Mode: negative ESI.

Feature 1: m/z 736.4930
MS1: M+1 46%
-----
(736.4943, 37) "C41H71NO8P- precursor"
(494.4351, 2)
(476.2791, 7) "C23H43NO7P-"
(458.2778, 3)
(402.2345, 3)
(281.2526, 6)
(280.9081, 1)
(280.2343, 24)
(279.2287, 71)
(278.2186, 19)
(278.1863, 3)
(277.7447, 1)
(277.7017, 16)
(277.2147, 100) "C18H29O2-"
(235.2295, 3)
(140.0183, 5)
(140.0092, 3)
-----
A weak lead: PE 36:5, C41H72NO8P, [M-H]-. tR 231 s. Collision energy 20.

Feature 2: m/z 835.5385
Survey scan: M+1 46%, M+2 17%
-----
(835.5326, 100) "C43H80O13P- precursor"
(579.3155, 2) "C24H52O13P-"
(571.2836, 3) "C25H48O12P-"
(554.2756, 2)
(553.2787, 8) "C25H46O11P-"
(417.2499, 3) "C21H37O8-"
(392.2145, 3)
(391.2280, 9)
(391.1930, 2)
(297.0409, 2)
(282.2545, 2)
(281.2500, 22) "C18H33O2-"
(259.0204, 2)
(256.2339, 5)
(255.2289, 25)
(241.0115, 13) "C6H10O8P-"
(222.9940, 6)
(152.9978, 3)
-----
Ion formula C43H80O13P-; adduct and structure open. tR 236 s. Collision energy 20.

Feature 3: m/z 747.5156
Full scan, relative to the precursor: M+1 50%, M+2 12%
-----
(747.5182, 49) "C40H76O10P- precursor"
(483.2724, 3)
(466.2994, 1)
(465.2635, 2)
(418.2513, 3)
(417.2319, 2)
(391.2254, 1)
(283.2612, 2)
(282.2513, 16)
(282.0877, 5)
(281.2464, 100) "C18H33O2-"
(278.1917, 7)
(256.2382, 12)
(255.2334, 77) "C16H31O2-"
(250.9035, 3)
(227.0407, 3)
(171.0039, 4)
(152.9985, 16)
-----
Best ion formula, uncertain: C40H76O10P-. tR 242 s. Collision energy 20.

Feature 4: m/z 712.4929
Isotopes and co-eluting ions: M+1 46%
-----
(712.4988, 42) "C39H71NO8P- precursor"
(453.2693, 2)
(452.2766, 2)
(452.2447, 2)
(314.3010, 1)
(279.2271, 5)
(278.2150, 30) "C17H28NO2-"
(277.2185, 100) "C18H29O2-"
(259.2132, 2)
(257.2400, 4)
(256.2379, 16)
(255.2289, 42)
(253.2291, 2)
(233.2235, 2)
(197.1517, 8)
(197.0387, 3)
(140.0144, 2)
(123.0753, 3)
-----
Likely formula C39H72NO8P ([M-H]-, ion C39H71NO8P-). Class: Glycerophospholipids. tR 242 s. Collision energy 20.
Structure candidates for C39H72NO8P [M-H]-, most likely first: CCC=CCC=CCC=CCCCCCCCC(=O)OCC(O)COP(=O)(O)OCCNC(=O)CCCCCCCCCCCCCCC 0.10; not listed 0.90

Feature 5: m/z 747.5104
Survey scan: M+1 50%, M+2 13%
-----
(747.5186, 80) "C40H76O10P- precursor"
(709.8615, 1)
(491.2683, 2)
(483.2793, 3)
(418.2405, 5)
(417.2388, 3)
(391.2003, 2)
(345.7668, 2)
(283.2603, 4)
(282.2493, 27)
(281.2979, 4)
(281.2494, 100) "C18H33O2-"
(256.2333, 17)
(255.2315, 63) "C16H31O2-"
(251.7926, 1)
(227.0298, 5)
(153.9986, 2)
(152.9967, 17) "C3H6O5P-"
-----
Best ion formula, uncertain: C40H76O10P-. tR 243 s. Collision energy 20.

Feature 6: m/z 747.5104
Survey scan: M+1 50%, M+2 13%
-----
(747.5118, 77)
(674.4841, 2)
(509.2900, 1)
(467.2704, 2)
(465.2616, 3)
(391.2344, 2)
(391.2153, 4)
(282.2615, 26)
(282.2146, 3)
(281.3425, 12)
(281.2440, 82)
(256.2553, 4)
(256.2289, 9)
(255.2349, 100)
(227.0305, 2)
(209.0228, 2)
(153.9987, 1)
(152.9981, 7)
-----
Best ion formula, uncertain: C40H76O10P-. tR 243 s. Collision energy 20.

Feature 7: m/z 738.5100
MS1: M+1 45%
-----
(478.2946, 8) "C23H45NO7P-"
(458.2648, 2)
(456.2498, 5) "C23H39NO6P-"
(325.2916, 3)
(282.2543, 13)
(282.2409, 4)
(281.2440, 100)
(280.2357, 8)
(279.2332, 33) "C18H31O2-"
(278.2209, 21)
(277.2484, 2)
(277.2164, 76) "C18H29O2-"
(275.2065, 2)
(255.2298, 2)
(196.0598, 2)
(196.0439, 3)
(140.0183, 4)
(140.0046, 2)
-----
Ion formula C41H73NO8P-; adduct and structure open. Class: Glycerophospholipids. tR 245 s. Collision energy 20.

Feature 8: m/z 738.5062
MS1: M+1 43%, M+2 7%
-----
(738.5057, 39) "C41H73NO8P- precursor"
(578.5139, 5) "C36H68NO4-"
(561.5098, 7)
(560.5054, 4) "C36H66NO3-"
(282.2528, 25)
(281.2577, 63)
(281.2381, 79)
(280.2390, 13)
(279.2327, 8) "C18H31O2-"
(279.2185, 5) "C14H31O5-"
(278.2170, 10)
(277.2197, 100) "C18H29O2-"
(255.2204, 4)
(253.2523, 6) "C17H33O-"
(202.7746, 8)
(140.0771, 3)
(102.0273, 4)
(101.0253, 18) "C4H5O3-"
-----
Likely formula C41H74NO8P ([M-H]-, ion C41H73NO8P-). Class: Glycerophospholipids. tR 246 s. Collision energy 20.

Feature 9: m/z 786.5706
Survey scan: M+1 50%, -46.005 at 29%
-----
(741.5696, 27)
(740.5844, 100)
(740.5501, 82)
(598.3928, 67) "C32H56NO9-"
(560.4990, 32)
(279.2455, 31)
(152.9987, 29)
-----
Best ion formula, uncertain: C43H80NO11-. A better scan would help confirm this. tR 247 s. Collision energy 20.

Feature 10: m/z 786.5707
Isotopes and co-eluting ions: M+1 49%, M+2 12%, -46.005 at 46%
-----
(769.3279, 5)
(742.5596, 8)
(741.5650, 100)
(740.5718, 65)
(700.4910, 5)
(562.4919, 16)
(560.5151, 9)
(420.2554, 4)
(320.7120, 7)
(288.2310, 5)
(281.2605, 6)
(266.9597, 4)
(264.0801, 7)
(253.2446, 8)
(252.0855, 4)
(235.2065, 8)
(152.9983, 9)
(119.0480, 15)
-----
Best ion formula, uncertain: C43H80NO11-. Some main peaks are unassigned, so the spectrum may be mixed. tR 248 s. Collision energy 20.

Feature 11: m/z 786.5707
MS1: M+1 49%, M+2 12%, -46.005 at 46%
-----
(740.5659, 100) "C42H78NO9- (loss of CH2O2)"
(561.4872, 33) "C36H65O4-"
(437.2879, 14) "C25H41O6-"
(421.2634, 15)
(417.2509, 14) "C21H37O8-"
(413.2318, 21)
(307.2289, 15) "C19H31O3-"
(281.2518, 16) "C18H33O2-"
(279.2320, 17) "C18H31O2-"
(253.2497, 20)
(179.0581, 62)
(161.0402, 45)
-----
Best ion formula, uncertain: C43H80NO11-. tR 249 s. Collision energy 20.

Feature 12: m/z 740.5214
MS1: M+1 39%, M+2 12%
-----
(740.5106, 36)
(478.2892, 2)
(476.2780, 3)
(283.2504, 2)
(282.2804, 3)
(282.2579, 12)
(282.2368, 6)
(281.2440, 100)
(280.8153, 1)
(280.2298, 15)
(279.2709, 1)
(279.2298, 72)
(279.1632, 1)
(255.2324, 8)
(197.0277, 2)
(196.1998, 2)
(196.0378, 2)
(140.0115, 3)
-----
Ion formula C41H75NO8P-; adduct and structure open. tR 257 s. Collision energy 20.

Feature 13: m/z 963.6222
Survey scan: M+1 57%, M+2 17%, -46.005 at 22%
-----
(919.6682, 15)
(919.5530, 47) "C47H84O15P- (loss of C3H8)"
(918.6401, 43)
(917.6056, 100) "C49H90O13P- (loss of CH2O2)"
(680.3936, 22)
(662.3983, 16)
(661.4100, 21)
(661.3748, 21)
(636.3475, 22)
(415.1481, 16)
(397.1384, 33)
(379.1266, 47)
(281.2660, 18)
(281.2456, 57) "C18H33O2-"
(255.2450, 30)
(255.2305, 47) "C16H31O2-"
(235.0796, 17)
(199.0636, 19)
-----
Best ion formula, uncertain: C50H92O15P-. tR 261 s. Collision energy 20.

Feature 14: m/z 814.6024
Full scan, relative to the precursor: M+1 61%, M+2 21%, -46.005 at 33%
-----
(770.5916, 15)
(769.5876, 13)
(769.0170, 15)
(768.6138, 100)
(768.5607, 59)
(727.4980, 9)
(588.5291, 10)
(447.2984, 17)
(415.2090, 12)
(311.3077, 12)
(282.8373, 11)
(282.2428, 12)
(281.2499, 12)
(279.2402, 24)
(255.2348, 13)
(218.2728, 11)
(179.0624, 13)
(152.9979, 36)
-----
Ion formula C45H84NO11-; adduct and structure open. A better scan would help confirm this. tR 271 s. Collision energy 20.

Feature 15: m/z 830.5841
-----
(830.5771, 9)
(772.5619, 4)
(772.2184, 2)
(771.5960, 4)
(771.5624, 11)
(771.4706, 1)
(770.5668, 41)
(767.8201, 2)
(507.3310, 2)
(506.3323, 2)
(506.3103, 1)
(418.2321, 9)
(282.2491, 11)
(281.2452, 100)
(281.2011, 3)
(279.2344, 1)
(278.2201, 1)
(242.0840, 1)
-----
Likely formula C44H84NO8P ([M+HCOO]-, ion C45H85NO10P-). Some main peaks are unassigned, so the spectrum may be mixed. tR 271 s. Collision energy 20.

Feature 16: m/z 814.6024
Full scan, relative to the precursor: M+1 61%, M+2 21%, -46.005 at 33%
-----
(770.6238, 17) "C44H84NO9- (loss of CO2)"
(769.6080, 60)
(768.5894, 84)
(727.5206, 16)
(607.5231, 18)
(590.5975, 29)
(589.5336, 28) "C42H69O-"
(588.5435, 22)
(465.2949, 28)
(350.3136, 19)
(312.3036, 18)
(311.2820, 44)
(309.2792, 100) "C20H37O2-"
(255.2440, 29)
(238.2365, 22)
(152.9961, 33)
(134.9810, 51)
(131.0242, 39)
-----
Ion formula C45H84NO11-; adduct and structure open. A better scan would help confirm this. tR 271 s. Collision energy 20.

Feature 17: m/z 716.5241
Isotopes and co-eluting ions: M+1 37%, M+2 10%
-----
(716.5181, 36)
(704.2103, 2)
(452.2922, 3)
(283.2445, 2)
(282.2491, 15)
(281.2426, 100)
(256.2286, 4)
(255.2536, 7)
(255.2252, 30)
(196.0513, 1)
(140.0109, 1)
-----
Likely formula C39H76NO8P ([M-H]-, ion C39H75NO8P-). Class: Glycerophospholipids. tR 272 s. Collision energy 20.

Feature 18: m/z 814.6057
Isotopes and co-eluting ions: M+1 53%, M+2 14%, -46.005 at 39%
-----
(769.6010, 76)
(768.6622, 36)
(768.6006, 31) "C44H82NO9- (loss of CH2O2)"
(750.5859, 29) "C44H80NO8- (loss of CH2O2 + H2O)"
(745.5291, 63)
(728.5416, 65) "C44H74NO7- (loss of CH10O4)"
(727.5218, 26)
(639.4347, 91)
(589.5663, 29) "C43H73-"
(588.5438, 100)
(570.5413, 82) "C35H72NO4-"
(352.3228, 40) "C22H42NO2-"
(351.2632, 31)
(313.3188, 38)
(161.0559, 33)
(161.0341, 24)
(152.9899, 42)
(143.0306, 27)
-----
Ion formula C45H84NO11-; adduct and structure open. A better scan would help confirm this. tR 274 s. Collision energy 20.

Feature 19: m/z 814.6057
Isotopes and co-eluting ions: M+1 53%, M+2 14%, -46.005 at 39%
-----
(773.0350, 44)
(772.0287, 62)
(768.5883, 100)
(729.4950, 85)
(728.5203, 90)
(727.5518, 58)
(606.5911, 75)
(606.5570, 67) "C42H72NO-"
(588.5709, 44) "C39H74NO2-"
(588.5021, 48) "C37H66NO4-"
(447.2793, 52)
(408.3405, 90)
(280.2191, 67)
(279.2367, 52)
(277.2169, 52) "C18H29O2-"
(180.8385, 42)
(141.9592, 44)
(101.0125, 54)
-----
Best ion formula, uncertain: C45H84NO11-. A better scan would help confirm this. tR 274 s. Collision energy 20.

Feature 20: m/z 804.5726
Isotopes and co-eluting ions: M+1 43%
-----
(804.5783, 7) "C43H83NO10P- precursor"
(768.5431, 4)
(747.8299, 3)
(746.5742, 5)
(745.5609, 23)
(744.5316, 60)
(591.5555, 8)
(591.4843, 2)
(589.5186, 2)
(481.3219, 2)
(309.2794, 7) "C20H37O2-"
(282.2507, 13)
(281.2487, 100) "C18H33O2-"
(277.2155, 5) "C18H29O2-"
(256.2515, 2)
(256.2381, 6)
(255.2252, 24)
(224.0651, 3)
-----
Likely formula C42H82NO8P ([M+HCOO]-, ion C43H83NO10P-). tR 277 s. Collision energy 20.

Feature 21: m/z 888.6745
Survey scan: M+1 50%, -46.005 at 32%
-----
(844.6882, 48) "C48H94NO10- (loss of CO2)"
(843.6369, 85)
(842.6803, 100) "C48H92NO10- (loss of CH2O2)"
(527.3250, 55)
(367.3534, 60)
(338.3457, 65) "C22H44NO-"
(277.2207, 60)
(229.8644, 47)
(199.0111, 45) "C4H7O9-"
(197.0795, 62)
-----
Ion formula C49H94NO12-; adduct and structure open. Class: Sphingolipids. A better scan would help confirm this. tR 316 s. Collision energy 20.

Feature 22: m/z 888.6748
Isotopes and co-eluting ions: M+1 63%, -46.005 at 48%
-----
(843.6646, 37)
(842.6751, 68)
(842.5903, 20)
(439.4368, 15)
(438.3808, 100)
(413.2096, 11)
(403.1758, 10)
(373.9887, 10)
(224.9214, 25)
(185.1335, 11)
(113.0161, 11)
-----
Ion formula C49H94NO12-; adduct and structure open. A better scan would help confirm this. tR 317 s. Collision energy 20.

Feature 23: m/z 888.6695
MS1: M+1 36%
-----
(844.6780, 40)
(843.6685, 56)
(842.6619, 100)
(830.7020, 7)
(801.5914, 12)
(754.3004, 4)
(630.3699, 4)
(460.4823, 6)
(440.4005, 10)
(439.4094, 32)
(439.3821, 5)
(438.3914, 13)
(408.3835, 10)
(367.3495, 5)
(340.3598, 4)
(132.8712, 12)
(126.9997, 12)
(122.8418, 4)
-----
Ion formula C49H94NO12-; adduct and structure open. A better scan would help confirm this. tR 318 s. Collision energy 20.

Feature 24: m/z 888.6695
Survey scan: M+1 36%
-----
(854.6586, 49)
(844.6913, 53) "C48H94NO10- (loss of CO2)"
(843.6655, 45) "C48H91O11- (loss of CH3NO)"
(802.5943, 51)
(539.1790, 47)
(488.3352, 100)
(438.4147, 71) "C31H52N-"
(110.9927, 82) "CH3O6-"
(106.0001, 65)
-----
Best ion formula, uncertain: C49H94NO12-. A better scan would help confirm this. tR 318 s. Collision energy 20.

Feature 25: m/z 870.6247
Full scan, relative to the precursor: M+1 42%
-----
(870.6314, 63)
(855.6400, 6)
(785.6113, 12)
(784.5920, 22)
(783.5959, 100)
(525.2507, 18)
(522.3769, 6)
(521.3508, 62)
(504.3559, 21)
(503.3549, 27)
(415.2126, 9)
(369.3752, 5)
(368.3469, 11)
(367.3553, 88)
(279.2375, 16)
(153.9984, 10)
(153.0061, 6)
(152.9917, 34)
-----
Ion formula C48H89NO10P-; adduct and structure open. A better scan would help confirm this. tR 326 s. Collision energy 20.

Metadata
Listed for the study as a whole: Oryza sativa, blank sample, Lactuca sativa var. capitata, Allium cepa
Acquired on: Waters Xevo G2 Q-Tof
Run details: tissue: fruit storage parenchyma(fruit flesh); organism: Ananas comosus
Dataset: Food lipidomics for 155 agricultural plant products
